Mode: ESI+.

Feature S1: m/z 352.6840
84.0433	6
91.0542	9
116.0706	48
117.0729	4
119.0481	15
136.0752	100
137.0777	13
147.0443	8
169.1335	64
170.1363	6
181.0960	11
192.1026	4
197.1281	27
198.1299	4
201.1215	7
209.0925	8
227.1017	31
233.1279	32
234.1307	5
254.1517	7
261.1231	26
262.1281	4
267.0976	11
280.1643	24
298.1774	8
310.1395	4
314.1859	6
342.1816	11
By mass alone: 116.0706 C5H10NO2+, 91.0542 C7H7+. Retention time: 2.7 min.

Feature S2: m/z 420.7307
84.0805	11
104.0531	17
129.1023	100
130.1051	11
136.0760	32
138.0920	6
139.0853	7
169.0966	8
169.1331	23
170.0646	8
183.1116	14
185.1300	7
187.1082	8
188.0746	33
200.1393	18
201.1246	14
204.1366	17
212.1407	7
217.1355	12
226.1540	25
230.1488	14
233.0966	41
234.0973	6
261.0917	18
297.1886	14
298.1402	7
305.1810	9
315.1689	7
By mass alone: 138.0920 C8H12NO+, 136.0760 C8H10NO+, 129.1023 C6H13N2O+, 84.0805 C5H10N+. Possible markers: 136.0760 (tyrosine immonium). Retention time: 2.8 min.

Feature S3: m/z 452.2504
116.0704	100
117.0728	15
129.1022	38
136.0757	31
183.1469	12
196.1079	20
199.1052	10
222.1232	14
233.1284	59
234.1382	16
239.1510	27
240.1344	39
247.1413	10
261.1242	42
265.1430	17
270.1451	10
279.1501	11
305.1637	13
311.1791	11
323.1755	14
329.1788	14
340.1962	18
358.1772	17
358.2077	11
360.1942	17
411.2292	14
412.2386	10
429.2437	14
Tentative composition C21H34N5O6+. Retention time: 2.9 min.
Assigned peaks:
  116.0704: C5H10NO2+
  129.1022: C6H13N2O+
  136.0757: C8H10NO+
  196.1079: C9H14N3O2+
  222.1232: C11H16N3O2+
  233.1284: C13H17N2O2+
  239.1510: C11H19N4O2+
  240.1344: C11H18N3O3+
  261.1242: C14H17N2O3+
  265.1430: C15H21O4+
  270.1451: C12H20N3O4+
  279.1501: C18H19N2O+
  323.1755: C20H23N2O2+
  340.1962: C15H26N5O4+
  358.1772: C19H24N3O4+ (loss of C2H10N2O2)
  358.2077: C15H28N5O5+ (loss of C6H6O)

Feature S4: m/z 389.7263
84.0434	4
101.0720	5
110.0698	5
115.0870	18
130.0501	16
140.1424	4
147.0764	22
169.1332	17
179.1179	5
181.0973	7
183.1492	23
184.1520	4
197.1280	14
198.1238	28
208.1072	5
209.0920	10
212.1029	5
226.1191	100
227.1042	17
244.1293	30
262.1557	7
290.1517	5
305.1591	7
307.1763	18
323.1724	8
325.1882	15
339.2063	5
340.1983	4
By mass alone: 147.0764 C5H11N2O3+, 130.0501 C5H8NO3+, 115.0870 C5H11N2O+. Retention time: 2.9 min.

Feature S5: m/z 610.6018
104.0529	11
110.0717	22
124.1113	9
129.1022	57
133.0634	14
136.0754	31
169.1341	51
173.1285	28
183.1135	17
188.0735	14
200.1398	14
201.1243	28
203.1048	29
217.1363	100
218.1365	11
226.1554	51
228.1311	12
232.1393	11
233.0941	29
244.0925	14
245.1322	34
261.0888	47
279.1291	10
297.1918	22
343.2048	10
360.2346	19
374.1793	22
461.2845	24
By mass alone: 173.1285 C8H17N2O2+, 169.1341 C9H17N2O+, 129.1022 C6H13N2O+, 124.1113 C8H14N+. Retention time: 2.7 min.

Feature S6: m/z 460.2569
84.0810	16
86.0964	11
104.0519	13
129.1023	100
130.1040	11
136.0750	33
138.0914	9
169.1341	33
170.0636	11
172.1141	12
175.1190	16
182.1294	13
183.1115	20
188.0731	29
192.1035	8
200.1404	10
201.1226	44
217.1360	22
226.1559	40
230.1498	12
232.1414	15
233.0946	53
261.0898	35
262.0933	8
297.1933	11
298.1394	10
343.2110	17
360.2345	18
By mass alone: 169.1341 C9H17N2O+, 138.0914 C8H12NO+, 129.1023 C6H13N2O+, 86.0964 C5H12N+, 84.0810 C5H10N+. Possible markers: 84.0810 (lysine or pipecolate immonium). Retention time: 2.7 min.

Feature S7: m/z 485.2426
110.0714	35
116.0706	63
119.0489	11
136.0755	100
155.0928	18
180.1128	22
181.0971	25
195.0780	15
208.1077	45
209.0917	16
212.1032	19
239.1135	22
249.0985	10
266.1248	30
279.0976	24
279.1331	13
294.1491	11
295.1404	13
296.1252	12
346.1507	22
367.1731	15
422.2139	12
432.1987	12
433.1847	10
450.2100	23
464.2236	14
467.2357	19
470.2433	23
By mass alone: 116.0706 C5H10NO2+. Retention time: 2.8 min.

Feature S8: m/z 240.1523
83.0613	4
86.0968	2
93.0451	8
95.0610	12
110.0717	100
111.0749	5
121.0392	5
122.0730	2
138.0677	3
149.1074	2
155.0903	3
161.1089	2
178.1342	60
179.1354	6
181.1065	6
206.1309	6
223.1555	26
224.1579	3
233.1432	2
By mass alone: 95.0610 C5H7N2+, 93.0451 C5H5N2+. Retention time: 2.9 min.

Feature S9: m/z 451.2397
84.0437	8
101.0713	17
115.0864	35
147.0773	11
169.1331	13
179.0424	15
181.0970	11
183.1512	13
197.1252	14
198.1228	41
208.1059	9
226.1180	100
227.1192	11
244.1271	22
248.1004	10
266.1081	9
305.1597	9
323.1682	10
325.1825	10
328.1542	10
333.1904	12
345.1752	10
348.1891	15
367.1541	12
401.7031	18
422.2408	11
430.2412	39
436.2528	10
By mass alone: 115.0864 C5H11N2O+, 101.0713 C4H9N2O+, 84.0437 C4H6NO+. Retention time: 3.0 min.

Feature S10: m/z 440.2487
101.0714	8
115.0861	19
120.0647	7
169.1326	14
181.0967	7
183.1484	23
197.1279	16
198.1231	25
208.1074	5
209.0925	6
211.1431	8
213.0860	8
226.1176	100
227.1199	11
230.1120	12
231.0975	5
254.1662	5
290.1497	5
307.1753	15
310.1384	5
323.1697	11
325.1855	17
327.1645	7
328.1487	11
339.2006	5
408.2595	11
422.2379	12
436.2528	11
Losses from the precursor: H2O to 422.2379. By mass alone: 120.0647 C4H10NO3+, 115.0861 C5H11N2O+, 101.0714 C4H9N2O+. Retention time: 2.9 min.

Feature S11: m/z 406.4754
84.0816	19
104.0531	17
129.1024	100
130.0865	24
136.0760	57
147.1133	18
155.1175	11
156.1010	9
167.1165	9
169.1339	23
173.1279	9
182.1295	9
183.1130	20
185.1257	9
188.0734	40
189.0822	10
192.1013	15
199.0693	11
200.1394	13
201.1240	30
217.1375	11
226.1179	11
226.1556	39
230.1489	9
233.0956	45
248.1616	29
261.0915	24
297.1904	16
By mass alone: 169.1339 C9H17N2O+, 136.0760 C8H10NO+, 130.0865 C6H12NO2+, 129.1024 C6H13N2O+, 84.0816 C5H10N+. Possible markers: 136.0760 (tyrosine immonium), 84.0816 (lysine or pipecolate immonium). Retention time: 2.8 min.

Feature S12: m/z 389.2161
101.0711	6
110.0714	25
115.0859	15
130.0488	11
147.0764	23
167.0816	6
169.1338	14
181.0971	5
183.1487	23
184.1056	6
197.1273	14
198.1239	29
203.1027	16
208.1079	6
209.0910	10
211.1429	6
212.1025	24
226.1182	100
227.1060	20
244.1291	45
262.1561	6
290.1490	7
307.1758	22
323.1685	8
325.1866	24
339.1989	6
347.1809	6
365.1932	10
By mass alone: 169.1338 C9H17N2O+, 167.0816 C8H11N2O2+, 147.0764 C5H11N2O3+, 115.0859 C5H11N2O+, 101.0711 C4H9N2O+. Retention time: 2.9 min.

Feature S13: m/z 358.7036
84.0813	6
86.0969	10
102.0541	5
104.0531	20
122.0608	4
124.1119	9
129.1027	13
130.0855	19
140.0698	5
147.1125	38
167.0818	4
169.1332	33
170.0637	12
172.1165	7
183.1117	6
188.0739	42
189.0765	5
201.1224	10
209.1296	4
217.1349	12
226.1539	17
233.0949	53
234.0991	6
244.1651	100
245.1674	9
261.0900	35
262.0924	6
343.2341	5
By mass alone: 147.1125 C6H15N2O2+, 129.1027 C6H13N2O+, 124.1119 C8H14N+, 86.0969 C5H12N+, 84.0813 C5H10N+. Retention time: 2.7 min.

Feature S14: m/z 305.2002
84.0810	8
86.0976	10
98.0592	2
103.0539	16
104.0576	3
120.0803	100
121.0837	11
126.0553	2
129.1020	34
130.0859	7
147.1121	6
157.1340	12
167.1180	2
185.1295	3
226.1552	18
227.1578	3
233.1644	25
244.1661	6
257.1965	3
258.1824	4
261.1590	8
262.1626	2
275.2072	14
By mass alone: 157.1340 C8H17N2O+, 147.1121 C6H15N2O2+, 120.0803 C8H10N+, 103.0539 C8H7+, 84.0810 C5H10N+. Possible markers: 120.0803 (phenylalanine immonium). Retention time: 2.8 min.

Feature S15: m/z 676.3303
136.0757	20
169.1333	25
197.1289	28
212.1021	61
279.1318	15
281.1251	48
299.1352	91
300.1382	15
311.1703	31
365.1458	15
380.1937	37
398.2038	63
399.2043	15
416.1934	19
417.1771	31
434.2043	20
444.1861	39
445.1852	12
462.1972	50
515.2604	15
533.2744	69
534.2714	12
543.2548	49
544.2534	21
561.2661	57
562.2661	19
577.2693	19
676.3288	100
By mass alone: 136.0757 C8H10NO+. Possible markers: 136.0757 (tyrosine immonium). Retention time: 2.6 min.

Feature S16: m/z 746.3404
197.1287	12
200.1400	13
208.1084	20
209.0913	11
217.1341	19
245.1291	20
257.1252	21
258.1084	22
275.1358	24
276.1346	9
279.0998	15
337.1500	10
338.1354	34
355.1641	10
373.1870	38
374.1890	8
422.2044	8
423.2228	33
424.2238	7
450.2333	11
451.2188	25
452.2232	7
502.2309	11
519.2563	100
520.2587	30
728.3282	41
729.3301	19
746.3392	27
Losses from the precursor: H2O to 728.3282. Tentative formulas, best first: C42H49N3NaO8+, score 0.10. Retention time: 2.9 min.

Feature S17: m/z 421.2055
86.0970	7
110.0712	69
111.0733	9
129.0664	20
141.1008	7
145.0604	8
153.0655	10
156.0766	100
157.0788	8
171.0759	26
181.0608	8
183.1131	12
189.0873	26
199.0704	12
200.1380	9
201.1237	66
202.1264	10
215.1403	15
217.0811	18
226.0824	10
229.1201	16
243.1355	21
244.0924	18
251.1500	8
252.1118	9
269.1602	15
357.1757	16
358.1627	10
By mass alone: 171.0759 C7H11N2O3+, 156.0766 C6H10N3O2+, 145.0604 C5H9N2O3+, 110.0712 C5H8N3+, 86.0970 C5H12N+. Possible markers: 110.0712 (histidine immonium). Retention time: 2.7 min.

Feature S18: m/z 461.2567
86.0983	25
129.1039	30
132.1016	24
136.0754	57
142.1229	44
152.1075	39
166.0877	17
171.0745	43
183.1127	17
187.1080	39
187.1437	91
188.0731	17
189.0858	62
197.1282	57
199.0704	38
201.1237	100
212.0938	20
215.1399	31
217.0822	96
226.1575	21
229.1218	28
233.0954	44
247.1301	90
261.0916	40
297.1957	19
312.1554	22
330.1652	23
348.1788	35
By mass alone: 152.1075 C9H14NO+, 142.1229 C8H16NO+. Retention time: 2.8 min.

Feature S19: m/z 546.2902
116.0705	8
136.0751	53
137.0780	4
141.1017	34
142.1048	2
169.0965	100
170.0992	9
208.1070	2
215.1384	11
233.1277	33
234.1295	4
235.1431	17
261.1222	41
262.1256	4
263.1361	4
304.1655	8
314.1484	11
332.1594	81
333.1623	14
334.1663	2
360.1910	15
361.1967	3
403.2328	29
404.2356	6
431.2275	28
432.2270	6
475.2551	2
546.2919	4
Likely formula C27H39N5O7 ([M+H]+, ion C27H40N5O7+). Class: Polypeptides. A better scan would help confirm this. Retention time: 3.0 min.
Ranked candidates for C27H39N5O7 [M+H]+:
  CCC(C)C(NC(=O)C1CCCN1)C(=O)N1CCCC1C(=O)NC(Cc1ccc(O)cc1)C(=O)NCC(=O)O (in silico) (0.11)
  none of these (0.89)
Assigned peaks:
  116.0705: C5H10NO2+
  136.0751: C8H10NO+
  141.1017: C7H13N2O+
  169.0965: C8H13N2O2+
  215.1384: C10H19N2O3+
  233.1277: C13H17N2O2+
  235.1431: C13H19N2O2+
  304.1655: C16H22N3O3+
  314.1484: C17H20N3O3+
  332.1594: C17H22N3O4+
  360.1910: C19H26N3O4+
  403.2328: C21H31N4O4+
  431.2275: C22H31N4O5+
  432.2270: C26H30N3O3+
  546.2919: C27H40N5O7+ (precursor)

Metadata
Sample origin: Homo sapiens
Mass spectrometer: maXis
Material: breast milk
Method: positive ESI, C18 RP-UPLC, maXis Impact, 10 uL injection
Clinical group: healthy
Extract: methanol-water (4:1)
Tags: breast milk, GNPS, SEED CMI
